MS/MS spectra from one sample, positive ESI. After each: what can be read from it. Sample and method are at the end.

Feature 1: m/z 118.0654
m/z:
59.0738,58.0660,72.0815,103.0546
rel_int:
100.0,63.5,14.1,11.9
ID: Composition C8H8N+; not identified further. The spectrum may be mixed. tR 5.2 min. Collision energy 30.

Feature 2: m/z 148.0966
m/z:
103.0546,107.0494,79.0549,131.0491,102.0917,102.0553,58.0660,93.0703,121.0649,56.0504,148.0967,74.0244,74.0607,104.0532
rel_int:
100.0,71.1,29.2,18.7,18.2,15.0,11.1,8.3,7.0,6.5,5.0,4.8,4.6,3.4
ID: Composition C6H14NO3+; not identified further. Some main peaks are unassigned, so the spectrum may be mixed. tR 5.2 min. Collision energy 30.

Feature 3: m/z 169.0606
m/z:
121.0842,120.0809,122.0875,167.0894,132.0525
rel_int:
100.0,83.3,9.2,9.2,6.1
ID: Ion formula probably C7H9N2O3+. Possibly formed in the source. Some main peaks are unassigned, so the spectrum may be mixed. The spectrum may be mixed. tR 5.3 min. Collision energy 30.

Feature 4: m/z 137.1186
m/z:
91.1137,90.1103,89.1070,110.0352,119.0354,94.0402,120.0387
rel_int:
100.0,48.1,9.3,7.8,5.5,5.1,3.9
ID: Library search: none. Formula: undetermined. Mass differences fit CH2O2 to 91.1137. The spectrum may be mixed. tR 5.3 min. Collision energy 30.

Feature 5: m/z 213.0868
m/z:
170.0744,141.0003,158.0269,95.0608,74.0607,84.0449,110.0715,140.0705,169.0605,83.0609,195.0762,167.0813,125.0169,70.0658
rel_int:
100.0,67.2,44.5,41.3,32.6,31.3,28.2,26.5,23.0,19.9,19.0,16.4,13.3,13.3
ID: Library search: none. Formula: undetermined. Mass differences fit H2O to 195.0762, CH2O2 to 167.0813, C5H7NO3 to 84.0449. Small ions: 169.0605 C7H9N2O3+, 110.0715 C5H8N3+, 95.0608 C5H7N2+, 84.0449 C4H6NO+, 83.0609 C4H7N2+, 74.0607 C3H8NO+, 70.0658 C4H8N+. Commonly read as 110.0715 (histidine immonium), 84.0449 (glutamate or glutamine fragment), though other structures fit. tR 5.3 min. Collision energy 30.

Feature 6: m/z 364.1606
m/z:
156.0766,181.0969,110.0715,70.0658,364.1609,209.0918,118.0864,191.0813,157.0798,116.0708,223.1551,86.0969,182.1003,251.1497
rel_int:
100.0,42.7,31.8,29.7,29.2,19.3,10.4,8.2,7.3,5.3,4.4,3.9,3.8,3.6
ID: C16H22N5O5+; most likely C16H21N5O5 as [M+H]+. No structure assigned. Likely class: Polypeptides. This scan alone may not settle the call. tR 5.3 min. Collision energy 30.
Peak assignments: 364.1609 C16H22N5O5+ (precursor); 223.1551 C11H19N4O+; 209.0918 C10H13N2O3+; 191.0813 C10H11N2O2+; 181.0969 C9H13N2O2+; 156.0766 C6H10N3O2+; 118.0864 C5H12NO2+; 116.0708 C5H10NO2+; 110.0715 C5H8N3+; 70.0658 C4H8N+
Chance of each structure: 15% O=C1CCC(C(=O)N2CCCC2C(=O)NC(Cc2cnc[nH]2)C(=O)O)N1 as [M+H]+ (in silico); 7% NC(CCC(=O)O)C(=O)N1CCCC1C(=O)NC(Cc1cnc[nH]1)C(=O)O as [M+H-H2O]+; 3% O=C1CCC(C(=O)NC(CC2C=NC=N2)C(=O)N2CCCC2C(=O)O)N1 as [M+H]+; 75% something else

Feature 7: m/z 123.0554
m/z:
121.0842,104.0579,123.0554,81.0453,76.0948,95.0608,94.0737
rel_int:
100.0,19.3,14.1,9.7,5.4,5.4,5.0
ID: Ion formula probably C6H7N2O+. Some main peaks are unassigned, so the spectrum may be mixed. tR 5.3 min. Collision energy 30.

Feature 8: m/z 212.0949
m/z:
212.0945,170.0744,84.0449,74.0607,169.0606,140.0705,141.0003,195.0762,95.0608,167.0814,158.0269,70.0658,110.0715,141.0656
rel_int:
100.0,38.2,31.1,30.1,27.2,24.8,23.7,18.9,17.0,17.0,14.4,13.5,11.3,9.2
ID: Ion formula probably C7H18NO4S+. This spectrum alone may not be enough to confirm it. tR 5.3 min. Collision energy 30.

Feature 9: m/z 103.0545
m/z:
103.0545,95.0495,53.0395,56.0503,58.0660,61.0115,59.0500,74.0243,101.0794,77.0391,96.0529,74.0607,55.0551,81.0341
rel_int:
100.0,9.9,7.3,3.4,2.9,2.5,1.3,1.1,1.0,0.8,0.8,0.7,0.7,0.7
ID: Composition C8H7+; not identified further. tR 5.3 min. Collision energy 30.

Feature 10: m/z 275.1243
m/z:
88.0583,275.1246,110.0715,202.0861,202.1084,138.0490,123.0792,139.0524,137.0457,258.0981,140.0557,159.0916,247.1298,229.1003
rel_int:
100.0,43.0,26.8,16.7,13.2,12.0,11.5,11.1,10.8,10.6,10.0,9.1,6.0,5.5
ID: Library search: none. Formula: undetermined. Mass differences fit NH3 to 258.0981. tR 5.3 min. Collision energy 30.

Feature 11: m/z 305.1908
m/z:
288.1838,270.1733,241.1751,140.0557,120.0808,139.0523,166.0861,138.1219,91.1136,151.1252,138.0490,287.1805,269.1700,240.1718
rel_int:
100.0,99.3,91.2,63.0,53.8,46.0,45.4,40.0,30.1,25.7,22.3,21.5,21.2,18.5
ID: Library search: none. Formula: undetermined. Mass differences fit CH2O2 + H2O to 241.1751. The spectrum may be mixed. tR 5.3 min. Collision energy 30.

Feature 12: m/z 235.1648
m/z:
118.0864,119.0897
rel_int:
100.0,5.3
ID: Composition C10H23N2O4+; not identified further. Likely class: Carboxylic acids and derivatives. tR 5.4 min. Collision energy 30.
Peak assignments: 118.0864 C5H12NO2+

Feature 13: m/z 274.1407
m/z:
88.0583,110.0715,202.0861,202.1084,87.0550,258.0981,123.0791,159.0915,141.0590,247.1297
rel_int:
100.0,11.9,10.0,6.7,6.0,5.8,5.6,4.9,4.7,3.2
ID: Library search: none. Formula: undetermined. Small ions: 110.0715 C5H8N3+, 87.0550 C3H7N2O+. tR 5.4 min. Collision energy 30.

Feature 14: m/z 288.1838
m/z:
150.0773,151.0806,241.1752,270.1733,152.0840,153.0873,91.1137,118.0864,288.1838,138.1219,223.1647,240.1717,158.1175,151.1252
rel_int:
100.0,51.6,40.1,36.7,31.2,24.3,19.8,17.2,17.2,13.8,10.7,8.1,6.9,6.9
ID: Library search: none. Formula: undetermined. Mass differences fit H2O to 270.1733. tR 5.4 min. Collision energy 30.

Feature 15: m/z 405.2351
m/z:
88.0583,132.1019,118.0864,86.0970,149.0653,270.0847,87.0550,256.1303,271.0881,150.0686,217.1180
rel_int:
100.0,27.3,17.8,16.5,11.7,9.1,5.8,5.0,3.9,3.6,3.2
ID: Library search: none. Formula: undetermined. Small ions: 118.0864 C5H12NO2+, 87.0550 C3H7N2O+, 86.0970 C5H12N+. Commonly read as 86.0970 (leucine or isoleucine immonium), though other structures fit. tR 5.4 min. Collision energy 30.

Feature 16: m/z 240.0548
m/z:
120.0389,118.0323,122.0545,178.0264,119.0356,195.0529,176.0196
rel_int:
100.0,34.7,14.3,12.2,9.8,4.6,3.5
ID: Ion formula probably C7H15N2O3S2+. What was isolated is the M+1 isotope of that ion. tR 5.4 min. Collision energy 30.

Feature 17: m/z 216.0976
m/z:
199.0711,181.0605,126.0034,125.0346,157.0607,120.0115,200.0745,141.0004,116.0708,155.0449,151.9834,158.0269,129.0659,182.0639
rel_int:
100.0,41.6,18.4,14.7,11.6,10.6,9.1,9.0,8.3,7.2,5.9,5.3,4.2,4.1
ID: C8H14N3O4+; most likely C8H13N3O4 as [M+H]+. No structure assigned. tR 5.4 min. Collision energy 30.
Peak assignments: 199.0711 C8H11N2O4+ (NH3 lost); 181.0605 C8H9N2O3+ (H2O + NH3 lost); 157.0607 C6H9N2O3+ (C2H5NO lost); 155.0449 C6H7N2O3+ (C2H7NO lost); 129.0659 C5H9N2O2+ (C3H5NO2 lost); 125.0346 C5H5N2O2+ (C3H9NO2 lost); 116.0708 C5H10NO2+

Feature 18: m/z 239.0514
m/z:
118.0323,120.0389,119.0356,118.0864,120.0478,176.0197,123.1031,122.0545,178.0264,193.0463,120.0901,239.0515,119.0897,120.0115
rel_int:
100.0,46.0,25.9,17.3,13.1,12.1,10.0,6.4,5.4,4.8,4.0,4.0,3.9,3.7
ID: C7H15N2O3S2+; most likely C7H14N2O3S2 as [M+H]+. No structure assigned. tR 5.5 min. Collision energy 30.
Peak assignments: 239.0515 C7H15N2O3S2+ (precursor); 193.0463 C6H13N2OS2+ (CH2O2 lost); 176.0197 C6H10NOS2+ (CH5NO2 lost); 120.0478 C4H10NOS+; 118.0864 C5H12NO2+; 118.0323 C4H8NOS+
Chance of each structure for C7H14N2O3S2 [M+H]+: 15% CC(=O)NCCSSCC(N)C(=O)O (in silico); 4% 2-amino-3-[(2-amino-3-oxobutyl)disulfanyl]propanoic acid, CC(=O)C(N)CSSCC(N)C(=O)O; 81% something else

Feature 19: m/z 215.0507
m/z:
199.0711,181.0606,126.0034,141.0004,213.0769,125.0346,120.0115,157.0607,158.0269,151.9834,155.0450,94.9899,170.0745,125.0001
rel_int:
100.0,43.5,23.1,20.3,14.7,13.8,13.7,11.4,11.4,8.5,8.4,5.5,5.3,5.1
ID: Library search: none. Formula: undetermined. tR 5.5 min. Collision energy 30.

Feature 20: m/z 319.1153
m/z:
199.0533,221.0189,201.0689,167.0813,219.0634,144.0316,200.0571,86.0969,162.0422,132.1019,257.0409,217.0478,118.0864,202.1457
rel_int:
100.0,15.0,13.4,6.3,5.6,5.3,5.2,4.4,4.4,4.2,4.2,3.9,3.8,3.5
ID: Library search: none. Ranked ion formulas (unconfirmed): C13H23N2O3S2+ (score 0.32, explains 90%). tR 5.5 min. Collision energy 30.

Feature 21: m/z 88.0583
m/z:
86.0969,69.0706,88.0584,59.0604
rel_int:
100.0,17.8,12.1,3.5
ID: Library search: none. Formula: undetermined. The spectrum may be mixed. tR 5.5 min. Collision energy 30.

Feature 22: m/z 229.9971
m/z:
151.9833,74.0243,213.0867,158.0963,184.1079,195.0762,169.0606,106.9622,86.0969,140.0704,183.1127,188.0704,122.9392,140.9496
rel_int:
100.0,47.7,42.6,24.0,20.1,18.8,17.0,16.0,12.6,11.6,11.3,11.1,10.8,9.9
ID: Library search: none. Formula: undetermined. Small ions: 74.0243 C2H4NO2+. tR 5.5 min. Collision energy 30.

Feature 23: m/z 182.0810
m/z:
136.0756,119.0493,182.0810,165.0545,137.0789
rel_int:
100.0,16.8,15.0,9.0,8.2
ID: [M+H]+ of C9H11NO3; probably Tyrosine, NC(Cc1ccc(O)cc1)C(=O)O or a near isomer. Likely class: Carboxylic acids and derivatives. tR 5.5 min. Collision energy 30.
Peak assignments: 182.0810 C9H12NO3+ (precursor); 165.0545 C9H9O3+ (NH3 lost); 136.0756 C8H10NO+ (CH2O2 lost); 119.0493 C8H7O+ (CH5NO2 lost)
Chance of each structure for C9H11NO3 [M+H]+: 44% Tyrosine, NC(Cc1ccc(O)cc1)C(=O)O; 56% something else

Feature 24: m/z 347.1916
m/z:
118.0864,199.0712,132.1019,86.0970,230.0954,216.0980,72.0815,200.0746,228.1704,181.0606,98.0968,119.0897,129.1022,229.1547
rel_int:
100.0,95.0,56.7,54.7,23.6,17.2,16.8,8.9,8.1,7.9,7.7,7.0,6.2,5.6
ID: Ion formula probably C14H27N4O6+. tR 5.5 min. Collision energy 30.
Peak assignments: 229.1547 C11H21N2O3+; 228.1704 C11H22N3O2+; 216.0980 C8H14N3O4+; 199.0712 C8H11N2O4+; 181.0606 C8H9N2O3+; 132.1019 C6H14NO2+; 129.1022 C6H13N2O+; 118.0864 C5H12NO2+; 98.0968 C6H12N+; 86.0970 C5H12N+; 72.0815 C4H10N+

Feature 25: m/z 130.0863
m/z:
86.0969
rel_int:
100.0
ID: Composition C6H12NO2+; not identified further. This scan alone may not settle the call. tR 5.5 min. Collision energy 30.
Peak assignments: 86.0969 C5H12N+ (CO2 lost)

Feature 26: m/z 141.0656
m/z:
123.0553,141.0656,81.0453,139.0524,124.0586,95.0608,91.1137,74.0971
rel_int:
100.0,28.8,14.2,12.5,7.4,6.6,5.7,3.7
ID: [M+H]+ of C6H8N2O2; best candidate, uncertain: imidazole propionate, O=C(O)CCc1c[nH]cn1. Likely class: Azoles. tR 5.5 min. Collision energy 30.
Peak assignments: 141.0656 C6H9N2O2+ (precursor); 123.0553 C6H7N2O+ (H2O lost); 95.0608 C5H7N2+ (CH2O2 lost); 81.0453 C4H5N2+ (C2H4O2 lost)
Chance of each structure for C6H8N2O2 [M+H]+: 52% imidazole propionate, O=C(O)CCc1c[nH]cn1; 5% 2-(1,2-dihydropyrazin-2-yl)acetic acid, O=C(O)CC1C=NC=CN1; 43% something else

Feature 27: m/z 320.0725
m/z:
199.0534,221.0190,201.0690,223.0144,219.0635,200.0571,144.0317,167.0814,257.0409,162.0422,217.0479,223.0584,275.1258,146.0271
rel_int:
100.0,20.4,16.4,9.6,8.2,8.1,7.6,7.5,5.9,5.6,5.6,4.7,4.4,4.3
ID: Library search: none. Ranked ion formulas (unconfirmed): C11H18N3O4S2+ (score 0.30, explains 84%). tR 5.5 min. Collision energy 30.

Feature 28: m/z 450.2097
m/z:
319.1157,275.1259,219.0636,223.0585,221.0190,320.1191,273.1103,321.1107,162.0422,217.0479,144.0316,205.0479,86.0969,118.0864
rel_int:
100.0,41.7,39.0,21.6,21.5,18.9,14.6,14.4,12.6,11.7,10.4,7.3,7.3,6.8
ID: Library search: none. Formula: undetermined. Small ions: 118.0864 C5H12NO2+, 86.0969 C5H12N+. tR 5.5 min. Collision energy 30.

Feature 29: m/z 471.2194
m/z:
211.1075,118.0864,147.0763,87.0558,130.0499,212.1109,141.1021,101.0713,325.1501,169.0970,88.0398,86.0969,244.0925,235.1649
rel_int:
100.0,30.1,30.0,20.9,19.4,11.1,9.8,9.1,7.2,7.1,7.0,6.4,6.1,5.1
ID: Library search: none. Formula: undetermined. Small ions: 147.0763 C5H11N2O3+, 130.0499 C5H8NO3+, 118.0864 C5H12NO2+, 101.0713 C4H9N2O+, 88.0398 C3H6NO2+, 87.0558 C3H7N2O+, 86.0969 C5H12N+. tR 5.6 min. Collision energy 30.

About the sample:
Sample origin: Mus musculus gut microbiota
Instrument: Thermo Q Exactive Orbitrap
Study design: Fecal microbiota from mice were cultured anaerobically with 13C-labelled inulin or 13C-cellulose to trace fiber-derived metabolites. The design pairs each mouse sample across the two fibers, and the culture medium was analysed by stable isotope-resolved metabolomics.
Material: culture medium of fecal microbiota
Method: HILIC positive mode
Dose: 4 g/L
Treatment: 13C-inulin
Time: 24 h
Study: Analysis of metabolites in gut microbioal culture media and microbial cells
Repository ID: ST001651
